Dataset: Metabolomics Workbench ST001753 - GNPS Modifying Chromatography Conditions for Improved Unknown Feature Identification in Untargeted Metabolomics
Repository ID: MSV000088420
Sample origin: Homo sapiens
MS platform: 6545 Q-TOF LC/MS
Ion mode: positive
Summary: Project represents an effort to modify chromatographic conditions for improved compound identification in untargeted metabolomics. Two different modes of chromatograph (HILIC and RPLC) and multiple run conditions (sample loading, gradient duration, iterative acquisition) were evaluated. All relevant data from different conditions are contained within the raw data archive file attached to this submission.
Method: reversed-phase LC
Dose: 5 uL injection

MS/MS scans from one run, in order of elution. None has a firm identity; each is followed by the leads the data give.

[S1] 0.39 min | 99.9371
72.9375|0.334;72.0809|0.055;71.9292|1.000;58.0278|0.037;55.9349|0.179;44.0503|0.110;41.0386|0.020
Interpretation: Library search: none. No confident formula.

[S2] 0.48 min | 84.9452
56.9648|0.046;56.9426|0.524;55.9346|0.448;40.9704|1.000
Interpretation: Likely inorganic or metal-containing ion. (p = 0.80)

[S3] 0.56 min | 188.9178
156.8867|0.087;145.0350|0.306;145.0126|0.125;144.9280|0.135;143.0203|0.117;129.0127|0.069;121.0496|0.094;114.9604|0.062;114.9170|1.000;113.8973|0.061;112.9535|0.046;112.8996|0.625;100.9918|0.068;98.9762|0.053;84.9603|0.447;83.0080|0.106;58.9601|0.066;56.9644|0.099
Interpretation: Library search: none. No confident formula. Losses from the precursor: CO2 to 144.9280, C2H2O3 to 114.9170.

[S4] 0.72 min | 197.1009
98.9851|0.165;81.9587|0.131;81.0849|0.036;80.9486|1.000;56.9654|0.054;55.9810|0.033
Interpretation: Ion formula C6H14N4NaO2+; adduct and structure open. Another ion of the same compound would help confirm this. Some main peaks are unassigned, so the spectrum may be mixed.

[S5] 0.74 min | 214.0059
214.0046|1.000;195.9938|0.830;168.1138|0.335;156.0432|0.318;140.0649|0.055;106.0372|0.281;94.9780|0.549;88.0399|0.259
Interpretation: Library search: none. No confident formula. Losses from the precursor: H2O to 195.9938.

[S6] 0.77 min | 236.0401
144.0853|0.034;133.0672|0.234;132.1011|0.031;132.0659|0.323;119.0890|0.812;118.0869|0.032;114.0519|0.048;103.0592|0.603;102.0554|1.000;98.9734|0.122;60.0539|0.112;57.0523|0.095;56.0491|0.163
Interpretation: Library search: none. No confident formula. By mass alone: 132.0659 C5H10NO3+, 102.0554 C4H8NO2+.

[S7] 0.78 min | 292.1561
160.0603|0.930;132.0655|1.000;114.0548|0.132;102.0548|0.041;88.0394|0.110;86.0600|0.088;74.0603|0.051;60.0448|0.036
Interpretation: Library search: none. Ranked ion formulas (unconfirmed): C16H22NO4+ 0.48; C13H26NO4S+ 0.23. By mass alone: 132.0655 C5H10NO3+, 114.0548 C5H8NO2+, 88.0394 C3H6NO2+, 86.0600 C4H8NO+, 74.0603 C3H8NO+.

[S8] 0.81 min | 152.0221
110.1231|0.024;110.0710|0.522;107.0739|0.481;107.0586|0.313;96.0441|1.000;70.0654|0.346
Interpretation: Best ion formula, uncertain: C4H7KN3O+. Another ion of the same compound would help confirm this. Some main peaks are unassigned, so the spectrum may be mixed.
